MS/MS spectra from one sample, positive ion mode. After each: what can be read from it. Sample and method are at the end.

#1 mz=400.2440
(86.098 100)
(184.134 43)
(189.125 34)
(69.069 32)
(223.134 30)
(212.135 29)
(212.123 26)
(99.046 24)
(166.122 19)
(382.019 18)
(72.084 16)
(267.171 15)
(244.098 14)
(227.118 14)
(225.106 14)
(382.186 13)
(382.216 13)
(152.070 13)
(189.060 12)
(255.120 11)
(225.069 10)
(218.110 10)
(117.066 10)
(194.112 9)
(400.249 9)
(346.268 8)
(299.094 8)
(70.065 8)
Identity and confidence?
Tentative composition C19H34N3O6+. This ion alone may not settle the call. Observed at 13.9 min.

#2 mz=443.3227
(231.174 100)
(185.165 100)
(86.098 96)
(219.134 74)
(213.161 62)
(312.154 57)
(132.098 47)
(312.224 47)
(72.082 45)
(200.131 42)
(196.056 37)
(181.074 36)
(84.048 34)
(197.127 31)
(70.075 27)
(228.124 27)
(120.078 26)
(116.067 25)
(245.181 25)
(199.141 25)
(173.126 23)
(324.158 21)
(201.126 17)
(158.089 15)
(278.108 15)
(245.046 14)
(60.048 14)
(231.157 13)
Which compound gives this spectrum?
Tentative composition C22H43N4O5+. Confidence 0.59. Observed at 13.9 min.
Candidates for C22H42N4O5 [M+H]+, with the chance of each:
- CC(C)CC(NC(=O)C(NC(=O)C(CC(C)C)NC(=O)C(N)C(C)C)C(C)C)C(=O)O, p=0.10
- other, p=0.90
Peak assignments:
- 231.174 C16H23O+
- 228.124 C11H18NO4+
- 219.134 C9H19N2O4+
- 213.161 C11H21N2O2+
- 200.131 C13H16N2+•
- 185.165 C10H21N2O+
- 181.074 C9H11NO3+•
- 72.082 C4H10N+

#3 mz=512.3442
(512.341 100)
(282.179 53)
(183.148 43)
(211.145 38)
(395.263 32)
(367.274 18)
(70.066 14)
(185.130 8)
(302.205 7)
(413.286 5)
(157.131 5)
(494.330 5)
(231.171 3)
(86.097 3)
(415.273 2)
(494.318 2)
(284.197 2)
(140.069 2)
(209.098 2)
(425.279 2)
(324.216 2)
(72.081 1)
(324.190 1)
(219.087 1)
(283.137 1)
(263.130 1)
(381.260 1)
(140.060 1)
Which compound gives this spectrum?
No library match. No formula scored well. Low-mass fragments fit 86.097 C5H12N+, 70.066 C4H8N+. Possible markers: 70.066 (proline immonium). Observed at 13.9 min.

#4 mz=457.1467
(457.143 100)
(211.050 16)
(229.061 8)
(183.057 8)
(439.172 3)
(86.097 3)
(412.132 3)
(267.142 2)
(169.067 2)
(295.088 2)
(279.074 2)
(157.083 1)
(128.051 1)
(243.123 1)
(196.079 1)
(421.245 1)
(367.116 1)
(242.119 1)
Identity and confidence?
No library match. No formula scored well. Low-mass fragments fit 128.051 C9H6N+, 86.097 C5H12N+. Possible markers: 86.097 (leucine or isoleucine immonium). Observed at 13.9 min.

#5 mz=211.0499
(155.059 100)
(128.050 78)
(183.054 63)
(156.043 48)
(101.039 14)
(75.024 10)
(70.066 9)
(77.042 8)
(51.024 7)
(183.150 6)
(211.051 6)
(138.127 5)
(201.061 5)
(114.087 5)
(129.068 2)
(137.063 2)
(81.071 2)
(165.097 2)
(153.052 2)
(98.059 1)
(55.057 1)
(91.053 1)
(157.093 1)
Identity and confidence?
Composition C12H7N2O2+; not identified further. This ion alone may not settle the call. Observed at 13.9 min.

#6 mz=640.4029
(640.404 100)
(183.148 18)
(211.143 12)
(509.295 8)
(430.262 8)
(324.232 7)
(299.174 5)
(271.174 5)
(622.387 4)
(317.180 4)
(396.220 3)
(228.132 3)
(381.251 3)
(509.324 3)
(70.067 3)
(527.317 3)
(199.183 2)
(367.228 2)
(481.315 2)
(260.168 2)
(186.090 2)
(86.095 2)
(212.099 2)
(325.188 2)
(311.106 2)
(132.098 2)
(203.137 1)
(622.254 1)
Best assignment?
Tentative composition C30H54N7O8+. Confidence 0.57. Observed at 13.8 min.
Peak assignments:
- 640.404 C30H54N7O8+ (precursor)
- 527.317 C24H43N6O7+
- 509.295 C25H41N4O7+
- 396.220 C13H30N7O7+
- 324.232 C22H30NO+
- 317.180 C8H25N6O7+
- 271.174 C7H23N6O5+
- 228.132 C5H18N5O5+

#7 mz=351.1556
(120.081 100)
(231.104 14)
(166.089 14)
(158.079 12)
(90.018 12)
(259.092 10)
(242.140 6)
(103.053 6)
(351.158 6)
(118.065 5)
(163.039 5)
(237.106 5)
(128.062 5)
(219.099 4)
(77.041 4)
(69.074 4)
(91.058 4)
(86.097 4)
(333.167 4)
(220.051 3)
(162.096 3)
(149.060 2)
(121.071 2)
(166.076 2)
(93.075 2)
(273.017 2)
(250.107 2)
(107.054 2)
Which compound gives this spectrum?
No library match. No formula scored well. Low-mass fragments fit 120.081 C8H10N+, 118.065 C8H8N+. Possible markers: 120.081 (phenylalanine immonium). Observed at 13.9 min.

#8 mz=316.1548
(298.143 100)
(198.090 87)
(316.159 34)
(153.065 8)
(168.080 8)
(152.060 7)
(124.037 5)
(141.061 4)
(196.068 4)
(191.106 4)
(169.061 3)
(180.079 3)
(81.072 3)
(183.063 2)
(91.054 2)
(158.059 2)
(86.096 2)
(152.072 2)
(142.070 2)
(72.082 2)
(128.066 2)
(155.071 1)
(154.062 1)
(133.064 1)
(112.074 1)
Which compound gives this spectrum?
C18H22NO4+; most likely C18H21NO4 as [M+H]+. No structure assigned. Confidence 0.76. Observed at 13.9 min.
Peak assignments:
- 298.143 C18H20NO3+
- 198.090 C10H14O4+•
- 168.080 C12H10N+

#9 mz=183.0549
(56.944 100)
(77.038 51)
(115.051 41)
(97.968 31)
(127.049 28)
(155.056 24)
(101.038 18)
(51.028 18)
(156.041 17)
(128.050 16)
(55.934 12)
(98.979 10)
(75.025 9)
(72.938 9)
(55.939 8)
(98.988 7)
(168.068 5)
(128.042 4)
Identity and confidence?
Composition C11H7N2O+; not identified further. Possibly formed in the source. Some main peaks are unassigned, so the spectrum may be mixed. Observed at 13.9 min.

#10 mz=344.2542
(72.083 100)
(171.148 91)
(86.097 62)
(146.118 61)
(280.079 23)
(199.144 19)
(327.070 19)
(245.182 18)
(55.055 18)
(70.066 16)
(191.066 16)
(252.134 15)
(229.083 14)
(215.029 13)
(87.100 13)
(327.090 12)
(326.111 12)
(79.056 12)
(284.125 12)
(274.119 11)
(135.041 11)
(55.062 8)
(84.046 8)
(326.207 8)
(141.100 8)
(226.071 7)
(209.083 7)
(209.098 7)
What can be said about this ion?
C17H34N3O4+; most likely C17H33N3O4 as [M+H]+. No structure assigned. Observed at 13.9 min.

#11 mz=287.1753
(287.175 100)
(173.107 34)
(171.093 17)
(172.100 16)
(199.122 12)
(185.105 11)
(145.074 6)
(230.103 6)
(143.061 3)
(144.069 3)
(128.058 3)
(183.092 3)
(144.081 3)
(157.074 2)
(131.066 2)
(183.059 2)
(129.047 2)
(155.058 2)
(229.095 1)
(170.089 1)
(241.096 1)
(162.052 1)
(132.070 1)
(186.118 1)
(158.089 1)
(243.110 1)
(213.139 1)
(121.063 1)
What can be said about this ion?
C17H23N2O2+; most likely C17H22N2O2 as [M+H]+. No structure assigned. Confidence 0.71. Observed at 13.8 min.
Peak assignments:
- 287.175 C17H23N2O2+ (precursor)
- 183.092 C12H11N2+
- 173.107 C11H13N2+
- 172.100 C11H12N2+•
- 171.093 C11H11N2+
- 144.081 C10H10N+
- 143.061 C9H7N2+

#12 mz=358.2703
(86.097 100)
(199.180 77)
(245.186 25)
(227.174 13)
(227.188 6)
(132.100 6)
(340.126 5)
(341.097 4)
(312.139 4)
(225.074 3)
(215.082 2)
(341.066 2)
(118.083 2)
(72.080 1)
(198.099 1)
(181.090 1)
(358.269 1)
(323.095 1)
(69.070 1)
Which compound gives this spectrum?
C18H36N3O4+; most likely C18H35N3O4 as [M+H]+. No structure assigned. Confidence 0.97. Observed at 13.9 min.
Candidates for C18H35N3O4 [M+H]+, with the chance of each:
- Leu-leu-leu, CC(C)CC(N)C(=O)NC(CC(C)C)C(=O)NC(CC(C)C)C(=O)O, p=0.15
- Ile-Ile-Ile, CCC(C)C(N)C(=O)NC(C(=O)NC(C(=O)O)C(C)CC)C(C)CC, p=0.04
- other, p=0.81
Peak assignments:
- 358.269 C18H36N3O4+ (precursor)
- 245.186 C12H25N2O3+
- 199.180 C11H23N2O+
- 86.097 C5H12N+

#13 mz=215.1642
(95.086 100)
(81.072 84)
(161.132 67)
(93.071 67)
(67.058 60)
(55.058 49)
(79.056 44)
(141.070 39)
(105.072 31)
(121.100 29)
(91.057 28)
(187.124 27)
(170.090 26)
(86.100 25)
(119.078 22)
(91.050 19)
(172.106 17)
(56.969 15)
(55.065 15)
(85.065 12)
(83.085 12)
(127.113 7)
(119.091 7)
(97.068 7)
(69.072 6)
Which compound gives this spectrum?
C12H23O3+; most likely C12H22O3 as [M+H]+. No structure assigned. Some main peaks are unassigned, so the spectrum may be mixed. Observed at 13.8 min.

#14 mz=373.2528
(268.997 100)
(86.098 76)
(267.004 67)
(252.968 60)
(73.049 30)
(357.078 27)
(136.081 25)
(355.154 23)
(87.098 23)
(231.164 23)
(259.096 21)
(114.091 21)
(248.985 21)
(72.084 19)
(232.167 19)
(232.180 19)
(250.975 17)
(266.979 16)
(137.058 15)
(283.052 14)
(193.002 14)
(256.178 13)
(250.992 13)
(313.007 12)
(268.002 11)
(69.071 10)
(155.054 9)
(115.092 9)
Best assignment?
Composition C18H34N3O5+; not identified further. What was isolated is the M+1 isotope of that ion. Observed at 13.9 min.

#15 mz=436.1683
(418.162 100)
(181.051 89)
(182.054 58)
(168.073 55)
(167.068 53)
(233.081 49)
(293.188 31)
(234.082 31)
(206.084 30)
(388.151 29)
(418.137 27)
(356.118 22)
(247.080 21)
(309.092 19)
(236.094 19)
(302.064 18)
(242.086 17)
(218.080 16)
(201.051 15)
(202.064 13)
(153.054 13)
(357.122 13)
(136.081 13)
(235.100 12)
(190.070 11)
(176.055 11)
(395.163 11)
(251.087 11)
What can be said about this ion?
Tentative composition C22H27O9+. What was isolated is the M+1 isotope of that ion. Observed at 13.9 min.

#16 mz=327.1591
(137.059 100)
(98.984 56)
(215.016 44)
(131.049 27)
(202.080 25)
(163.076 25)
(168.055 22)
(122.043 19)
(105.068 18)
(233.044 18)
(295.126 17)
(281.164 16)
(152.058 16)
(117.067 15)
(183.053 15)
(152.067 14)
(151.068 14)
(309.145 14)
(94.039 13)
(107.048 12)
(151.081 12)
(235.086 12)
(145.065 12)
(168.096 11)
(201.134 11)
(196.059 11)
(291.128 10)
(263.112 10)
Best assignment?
Composition C20H23O4+; not identified further. Some main peaks are unassigned, so the spectrum may be mixed. Observed at 13.9 min.

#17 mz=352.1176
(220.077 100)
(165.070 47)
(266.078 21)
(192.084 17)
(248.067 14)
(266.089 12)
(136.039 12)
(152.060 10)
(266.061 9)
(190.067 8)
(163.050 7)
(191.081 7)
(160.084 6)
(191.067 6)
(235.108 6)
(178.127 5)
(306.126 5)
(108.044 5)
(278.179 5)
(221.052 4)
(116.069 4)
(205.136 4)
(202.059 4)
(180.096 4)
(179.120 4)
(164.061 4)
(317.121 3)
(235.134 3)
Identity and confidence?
Tentative composition C20H18NO5+. Confidence 0.57. Observed at 13.8 min.
Peak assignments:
- 248.067 C13H12O5+•
- 220.077 C15H10NO+
- 165.070 C13H9+
- 136.039 C7H6NO2+
- 108.044 C6H6NO+

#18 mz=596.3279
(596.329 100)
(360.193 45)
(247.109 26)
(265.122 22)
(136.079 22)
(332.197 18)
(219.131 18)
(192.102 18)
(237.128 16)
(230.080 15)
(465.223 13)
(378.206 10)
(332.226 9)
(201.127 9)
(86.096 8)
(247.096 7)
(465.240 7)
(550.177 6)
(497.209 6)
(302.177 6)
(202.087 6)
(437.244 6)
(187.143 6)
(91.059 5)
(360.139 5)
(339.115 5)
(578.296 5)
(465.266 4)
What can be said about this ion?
Tentative composition C28H46N5O9+. Confidence 0.59. Observed at 13.8 min.
Peak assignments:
- 596.329 C28H46N5O9+ (precursor)
- 578.296 C28H42N4O9+•
- 497.209 C21H31N5O9+•
- 465.240 C27H33N2O5+
- 465.223 C23H33N2O8+
- 437.244 C26H33N2O4+
- 378.206 C21H30O6+•
- 360.193 C19H26N3O4+
- 360.139 C14H22N3O8+
- 339.115 C10H19N4O9+
- 332.197 C18H26N3O3+
- 302.177 C18H24NO3+
- 265.122 C18H17O2+
- 247.109 C13H15N2O3+
- 237.128 C17H17O+
- 202.087 C12H12NO2+
- 201.127 C14H17O+
- 192.102 C11H14NO2+
- 86.096 C5H12N+

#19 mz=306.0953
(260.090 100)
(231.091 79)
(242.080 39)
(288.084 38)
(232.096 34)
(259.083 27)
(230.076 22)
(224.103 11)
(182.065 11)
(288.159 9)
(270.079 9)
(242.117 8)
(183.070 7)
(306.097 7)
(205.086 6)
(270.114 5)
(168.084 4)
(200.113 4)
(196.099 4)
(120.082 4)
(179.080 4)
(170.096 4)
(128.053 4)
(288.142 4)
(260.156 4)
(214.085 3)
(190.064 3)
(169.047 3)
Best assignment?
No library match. No formula scored well. Neutral losses: CH2O2 to 260.090, CH2O2 + H2O to 242.080. Observed at 13.8 min.

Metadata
Source given for the study: vinegar
Acquired on: Agilent 5977B,  TripleTOF5600
Material: commercial vinegar
Title: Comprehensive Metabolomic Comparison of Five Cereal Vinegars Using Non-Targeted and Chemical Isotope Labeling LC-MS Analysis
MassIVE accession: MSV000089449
